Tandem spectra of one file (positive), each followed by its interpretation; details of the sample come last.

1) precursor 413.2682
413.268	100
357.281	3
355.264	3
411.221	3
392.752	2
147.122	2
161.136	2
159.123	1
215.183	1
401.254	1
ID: Ion formula C24H38NaO4+; adduct and structure open. This scan alone may not settle the call. RT = 352 s

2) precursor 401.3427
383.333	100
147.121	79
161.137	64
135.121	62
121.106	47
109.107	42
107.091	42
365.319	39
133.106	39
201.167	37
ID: Ion formula C27H45O2+; adduct and structure open. Some main peaks are unassigned, so the spectrum may be mixed. RT = 355 s

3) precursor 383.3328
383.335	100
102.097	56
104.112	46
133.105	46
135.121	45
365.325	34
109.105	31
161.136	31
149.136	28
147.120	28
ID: Ion formula C27H43O+; adduct and structure open. Some main peaks are unassigned, so the spectrum may be mixed. RT = 356 s

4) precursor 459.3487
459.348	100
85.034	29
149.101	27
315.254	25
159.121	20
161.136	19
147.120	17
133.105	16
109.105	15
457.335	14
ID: Tentative composition C29H47O4+. Some main peaks are unassigned, so the spectrum may be mixed. RT = 356 s

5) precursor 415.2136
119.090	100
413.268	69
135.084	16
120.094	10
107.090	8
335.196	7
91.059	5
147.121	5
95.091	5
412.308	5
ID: Tentative composition C24H31O6+. Some main peaks are unassigned, so the spectrum may be mixed. RT = 359 s

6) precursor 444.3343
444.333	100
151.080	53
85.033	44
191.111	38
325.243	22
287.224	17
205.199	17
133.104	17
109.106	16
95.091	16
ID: Tentative composition C24H46NO6+. Some main peaks are unassigned, so the spectrum may be mixed. RT = 362 s

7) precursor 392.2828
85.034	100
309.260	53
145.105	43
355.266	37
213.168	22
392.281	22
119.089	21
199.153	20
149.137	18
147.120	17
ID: Tentative composition C23H38NO4+. This scan alone may not settle the call. Some main peaks are unassigned, so the spectrum may be mixed. RT = 363 s

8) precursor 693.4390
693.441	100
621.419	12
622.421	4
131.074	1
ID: C33H66NaO13+; most likely C33H66O13 as [M+Na]+. No structure assigned. Another ion of the same compound would help confirm this. RT = 365 s.
Peak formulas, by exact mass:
  693.441 = C33H66NaO13+ precursor
  621.419 = C30H62NaO11+ (loss of C3H4O2)

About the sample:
Species: Mus musculus
Instrument: impact
Time: day 24 post-infection
Method: LC-MS C18 positive ESI, maXis Impact
Infection phase: post
Extract: 50% methanol
Latitude and longitude as deposited: 32.84 N, 117.26 W
Health: Chagas disease (infected)
Treatment: Trypanosoma cruzi infection (CL+Luc)
Material: feces
